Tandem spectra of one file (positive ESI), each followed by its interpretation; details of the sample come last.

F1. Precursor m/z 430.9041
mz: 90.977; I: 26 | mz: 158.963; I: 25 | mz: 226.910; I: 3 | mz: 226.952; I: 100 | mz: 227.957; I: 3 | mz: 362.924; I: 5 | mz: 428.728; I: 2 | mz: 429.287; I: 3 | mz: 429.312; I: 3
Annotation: Reads as inorganic or metal-containing ion. Retention 10.9 min.

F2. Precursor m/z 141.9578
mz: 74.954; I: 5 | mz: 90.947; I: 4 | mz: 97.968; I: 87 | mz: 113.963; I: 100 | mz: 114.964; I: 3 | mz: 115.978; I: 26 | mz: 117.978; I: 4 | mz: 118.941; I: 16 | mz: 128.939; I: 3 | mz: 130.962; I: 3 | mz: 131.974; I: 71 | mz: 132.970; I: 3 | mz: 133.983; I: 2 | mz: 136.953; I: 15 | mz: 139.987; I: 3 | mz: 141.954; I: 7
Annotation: Reads as inorganic or metal-containing ion. Retention 11.1 min.

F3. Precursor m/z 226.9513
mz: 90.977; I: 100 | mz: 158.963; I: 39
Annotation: Reads as inorganic or metal-containing ion. Retention 11.0 min.

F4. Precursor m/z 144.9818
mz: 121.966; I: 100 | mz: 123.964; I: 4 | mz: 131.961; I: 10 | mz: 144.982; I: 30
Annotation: Reads as inorganic or metal-containing ion. Retention 11.0 min.

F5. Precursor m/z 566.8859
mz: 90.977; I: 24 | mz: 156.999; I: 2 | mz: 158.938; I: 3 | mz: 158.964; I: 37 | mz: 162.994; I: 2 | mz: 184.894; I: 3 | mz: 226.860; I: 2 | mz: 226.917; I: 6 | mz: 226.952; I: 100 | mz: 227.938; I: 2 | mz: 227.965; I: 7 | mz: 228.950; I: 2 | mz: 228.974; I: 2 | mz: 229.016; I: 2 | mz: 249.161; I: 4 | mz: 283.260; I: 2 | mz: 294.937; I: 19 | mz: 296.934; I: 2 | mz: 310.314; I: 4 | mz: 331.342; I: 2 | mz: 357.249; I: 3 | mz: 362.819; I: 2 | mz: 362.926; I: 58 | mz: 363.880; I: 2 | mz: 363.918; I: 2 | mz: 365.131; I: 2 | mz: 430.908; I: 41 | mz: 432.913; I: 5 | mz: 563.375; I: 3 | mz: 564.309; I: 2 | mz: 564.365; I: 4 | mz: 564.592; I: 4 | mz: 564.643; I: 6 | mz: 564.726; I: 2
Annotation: Reads as inorganic or metal-containing ion. Retention 10.8 min.

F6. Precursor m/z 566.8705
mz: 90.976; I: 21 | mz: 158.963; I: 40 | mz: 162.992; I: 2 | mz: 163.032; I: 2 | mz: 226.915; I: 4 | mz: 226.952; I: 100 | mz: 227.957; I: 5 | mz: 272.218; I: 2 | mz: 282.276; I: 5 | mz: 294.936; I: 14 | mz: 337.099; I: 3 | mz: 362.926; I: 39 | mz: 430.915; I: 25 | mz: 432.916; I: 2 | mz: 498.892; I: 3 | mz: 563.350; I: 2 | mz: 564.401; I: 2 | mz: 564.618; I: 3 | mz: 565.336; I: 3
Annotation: Reads as inorganic or metal-containing ion. Retention 10.9 min.

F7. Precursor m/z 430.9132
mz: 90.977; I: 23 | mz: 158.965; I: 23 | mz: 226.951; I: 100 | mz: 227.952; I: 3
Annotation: Reads as inorganic or metal-containing ion. Retention 11.0 min.

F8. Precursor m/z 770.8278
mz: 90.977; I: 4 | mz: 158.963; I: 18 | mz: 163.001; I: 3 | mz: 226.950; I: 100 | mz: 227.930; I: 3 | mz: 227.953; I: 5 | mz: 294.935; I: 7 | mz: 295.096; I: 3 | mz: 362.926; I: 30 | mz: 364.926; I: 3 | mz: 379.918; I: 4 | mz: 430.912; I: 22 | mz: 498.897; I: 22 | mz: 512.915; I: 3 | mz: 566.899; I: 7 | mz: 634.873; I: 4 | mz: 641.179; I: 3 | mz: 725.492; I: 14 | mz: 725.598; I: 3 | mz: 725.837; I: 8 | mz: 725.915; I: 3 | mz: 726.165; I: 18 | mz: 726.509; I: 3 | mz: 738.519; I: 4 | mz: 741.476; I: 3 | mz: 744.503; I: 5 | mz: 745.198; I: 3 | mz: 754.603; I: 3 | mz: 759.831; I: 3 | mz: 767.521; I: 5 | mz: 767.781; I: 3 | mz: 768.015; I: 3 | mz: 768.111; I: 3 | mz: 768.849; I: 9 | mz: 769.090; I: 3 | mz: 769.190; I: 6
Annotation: Likely salt cluster ion: C10H14O22Na9K2+. Retention 10.8 min.

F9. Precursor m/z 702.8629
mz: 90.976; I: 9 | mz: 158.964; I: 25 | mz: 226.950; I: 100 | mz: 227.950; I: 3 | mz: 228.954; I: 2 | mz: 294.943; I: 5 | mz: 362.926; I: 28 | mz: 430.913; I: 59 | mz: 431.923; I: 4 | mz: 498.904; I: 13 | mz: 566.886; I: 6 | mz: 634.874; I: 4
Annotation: Likely salt cluster ion: C10H6O16F6Na9+. Retention 11.0 min.

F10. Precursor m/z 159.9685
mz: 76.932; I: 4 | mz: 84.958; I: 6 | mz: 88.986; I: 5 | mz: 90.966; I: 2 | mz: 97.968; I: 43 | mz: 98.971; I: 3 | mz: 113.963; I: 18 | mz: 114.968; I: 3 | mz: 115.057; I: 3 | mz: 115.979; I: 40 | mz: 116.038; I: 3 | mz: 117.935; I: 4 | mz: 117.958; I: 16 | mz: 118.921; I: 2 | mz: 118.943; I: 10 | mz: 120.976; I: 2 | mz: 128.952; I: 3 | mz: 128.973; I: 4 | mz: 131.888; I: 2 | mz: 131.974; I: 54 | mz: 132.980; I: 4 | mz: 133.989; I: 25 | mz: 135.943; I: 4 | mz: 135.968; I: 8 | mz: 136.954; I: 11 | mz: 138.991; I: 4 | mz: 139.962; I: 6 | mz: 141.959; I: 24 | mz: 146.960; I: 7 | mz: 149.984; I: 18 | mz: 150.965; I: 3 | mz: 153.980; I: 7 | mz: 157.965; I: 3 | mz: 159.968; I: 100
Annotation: Reads as inorganic or metal-containing ion. Retention 11.1 min.

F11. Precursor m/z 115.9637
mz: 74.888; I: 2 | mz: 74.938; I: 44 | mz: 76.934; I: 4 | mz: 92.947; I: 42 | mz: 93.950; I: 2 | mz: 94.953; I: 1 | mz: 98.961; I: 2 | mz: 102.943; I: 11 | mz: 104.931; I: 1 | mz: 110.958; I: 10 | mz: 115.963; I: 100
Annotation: Reads as inorganic or metal-containing ion. Retention 11.1 min.

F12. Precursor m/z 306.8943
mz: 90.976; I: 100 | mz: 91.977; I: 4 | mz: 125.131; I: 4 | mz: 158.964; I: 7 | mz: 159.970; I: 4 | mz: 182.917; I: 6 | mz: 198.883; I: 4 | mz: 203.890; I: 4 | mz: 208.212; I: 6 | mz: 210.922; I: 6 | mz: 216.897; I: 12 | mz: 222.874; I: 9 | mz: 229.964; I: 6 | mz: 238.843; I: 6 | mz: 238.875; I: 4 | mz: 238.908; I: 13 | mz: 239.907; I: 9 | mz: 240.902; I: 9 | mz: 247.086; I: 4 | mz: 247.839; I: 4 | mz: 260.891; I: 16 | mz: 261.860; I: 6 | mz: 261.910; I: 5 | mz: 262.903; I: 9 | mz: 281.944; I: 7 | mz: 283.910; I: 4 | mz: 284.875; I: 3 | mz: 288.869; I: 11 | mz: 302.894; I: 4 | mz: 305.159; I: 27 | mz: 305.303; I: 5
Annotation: Reads as inorganic or metal-containing ion. Retention 11.1 min.

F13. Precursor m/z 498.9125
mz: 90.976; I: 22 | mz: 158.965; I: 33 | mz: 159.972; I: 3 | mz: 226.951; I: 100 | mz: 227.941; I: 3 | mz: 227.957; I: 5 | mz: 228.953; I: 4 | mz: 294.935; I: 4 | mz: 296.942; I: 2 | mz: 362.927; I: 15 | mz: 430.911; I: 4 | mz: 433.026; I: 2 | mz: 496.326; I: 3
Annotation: Reads as inorganic or metal-containing ion. Retention 10.9 min.

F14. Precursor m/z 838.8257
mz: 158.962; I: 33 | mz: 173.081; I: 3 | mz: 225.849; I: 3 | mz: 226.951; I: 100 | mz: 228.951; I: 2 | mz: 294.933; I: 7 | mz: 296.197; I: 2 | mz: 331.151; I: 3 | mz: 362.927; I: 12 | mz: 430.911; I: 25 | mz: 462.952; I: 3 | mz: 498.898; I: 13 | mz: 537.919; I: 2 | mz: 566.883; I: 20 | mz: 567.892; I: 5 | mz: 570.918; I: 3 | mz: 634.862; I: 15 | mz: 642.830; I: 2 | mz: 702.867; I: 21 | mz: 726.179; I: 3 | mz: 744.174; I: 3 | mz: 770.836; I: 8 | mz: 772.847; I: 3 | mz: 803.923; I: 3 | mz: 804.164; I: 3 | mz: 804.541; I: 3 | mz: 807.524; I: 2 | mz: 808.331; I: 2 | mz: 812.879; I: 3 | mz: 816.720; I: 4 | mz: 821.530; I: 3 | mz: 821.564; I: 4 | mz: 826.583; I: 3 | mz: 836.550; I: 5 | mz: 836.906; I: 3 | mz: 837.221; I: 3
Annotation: Likely salt cluster ion: C9H8O17F12P2Na7+. This scan alone may not settle the call. Retention 10.9 min.

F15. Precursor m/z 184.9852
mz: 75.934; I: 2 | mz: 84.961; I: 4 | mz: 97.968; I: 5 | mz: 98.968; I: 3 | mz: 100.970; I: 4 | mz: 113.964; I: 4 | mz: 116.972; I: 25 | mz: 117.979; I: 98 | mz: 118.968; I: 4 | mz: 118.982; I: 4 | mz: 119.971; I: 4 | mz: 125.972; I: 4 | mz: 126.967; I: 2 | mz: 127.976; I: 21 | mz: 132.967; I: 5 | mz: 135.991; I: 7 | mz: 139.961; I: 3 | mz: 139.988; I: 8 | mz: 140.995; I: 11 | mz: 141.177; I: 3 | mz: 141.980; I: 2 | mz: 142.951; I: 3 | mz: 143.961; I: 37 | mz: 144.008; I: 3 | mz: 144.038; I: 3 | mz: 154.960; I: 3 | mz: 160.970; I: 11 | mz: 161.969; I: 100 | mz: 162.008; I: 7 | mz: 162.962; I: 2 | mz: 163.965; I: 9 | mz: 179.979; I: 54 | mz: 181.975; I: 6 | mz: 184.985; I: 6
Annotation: Reads as inorganic or metal-containing ion. Retention 11.1 min.

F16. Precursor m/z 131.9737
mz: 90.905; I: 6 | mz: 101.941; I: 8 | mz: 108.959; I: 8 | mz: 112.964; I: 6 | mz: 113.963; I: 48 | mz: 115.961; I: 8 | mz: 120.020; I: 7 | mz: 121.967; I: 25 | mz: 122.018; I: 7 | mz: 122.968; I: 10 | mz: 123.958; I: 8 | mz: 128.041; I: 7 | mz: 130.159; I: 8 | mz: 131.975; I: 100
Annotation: Reads as inorganic or metal-containing ion. Retention 11.1 min.

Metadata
Organism or sample type: Homo sapiens
MS platform: maXis
Run details: material: feces
Data set: Danone fermentation study
Keywords: fecal, fermentation, fermented foods
Repository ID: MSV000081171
